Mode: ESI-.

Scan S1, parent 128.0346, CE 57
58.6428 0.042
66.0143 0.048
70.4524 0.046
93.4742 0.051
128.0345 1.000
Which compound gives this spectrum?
Tentative composition C5H6NO3-. This scan alone may not settle the call. Elutes at 36 s.

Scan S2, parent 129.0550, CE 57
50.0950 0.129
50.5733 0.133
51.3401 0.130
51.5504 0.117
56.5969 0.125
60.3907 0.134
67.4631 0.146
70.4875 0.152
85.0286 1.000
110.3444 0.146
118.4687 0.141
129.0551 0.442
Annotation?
The ion is C6H9O3-. This scan alone may not settle the call. Elutes at 36 s.

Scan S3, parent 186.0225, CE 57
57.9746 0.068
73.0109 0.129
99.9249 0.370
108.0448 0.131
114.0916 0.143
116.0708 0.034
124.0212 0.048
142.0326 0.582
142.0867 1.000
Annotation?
Tentative composition C7H8NO3S-. Much of the strong signal is not assigned to this ion. The spectrum may be mixed. Elutes at 36 s.

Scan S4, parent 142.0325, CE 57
73.0108 0.907 C3H5S- (loss of C3H3NO)
104.9375 0.413
108.0440 0.384 C6H6NO- (loss of H2S)
142.0323 1.000 C6H8NOS- precursor
Best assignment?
Tentative composition C6H8NOS-. Elutes at 37 s.

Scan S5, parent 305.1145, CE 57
79.9569 0.551
125.0346 0.632 C5H5N2O2- (loss of C10H12O3)
153.0665 0.807 C7H9N2O2- (loss of C8H8O3)
259.1083 1.000 C14H15N2O3- (loss of CH2O2)
What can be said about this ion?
Tentative composition C15H17N2O5-. Elutes at 37 s.

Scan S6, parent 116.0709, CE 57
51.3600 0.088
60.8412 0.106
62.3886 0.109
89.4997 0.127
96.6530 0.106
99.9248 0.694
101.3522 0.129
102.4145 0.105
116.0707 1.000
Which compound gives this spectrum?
The ion is C5H10NO2-. This scan alone may not settle the call. Elutes at 37 s.

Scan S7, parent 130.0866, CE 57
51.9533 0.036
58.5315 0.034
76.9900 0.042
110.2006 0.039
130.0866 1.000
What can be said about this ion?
The ion is C6H12NO2-. May be an in-source fragment. Elutes at 37 s.

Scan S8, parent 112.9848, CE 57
68.9949 1.000 CF3- (loss of CO2)
97.9294 0.072
112.9846 0.034 C2F3O2- precursor
Identity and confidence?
[M-H]- of C2HF3O2, probably Trifluoroacetic acid, O=C(O)C(F)(F)F. Class: Carboxylic acids and derivatives. Elutes at 38 s.
Ranked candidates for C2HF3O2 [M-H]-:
0.82 Trifluoroacetic acid, O=C(O)C(F)(F)F
0.18 something else

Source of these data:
Mass spectrometer: Thermo Q Exactive HF hybrid Orbitrap
Sample: medium: Brain Heart Infusion; run type: medium control; treatment: Dicyclominehydrochloride; material: bacterial growth medium; dose: 20 µM
Title: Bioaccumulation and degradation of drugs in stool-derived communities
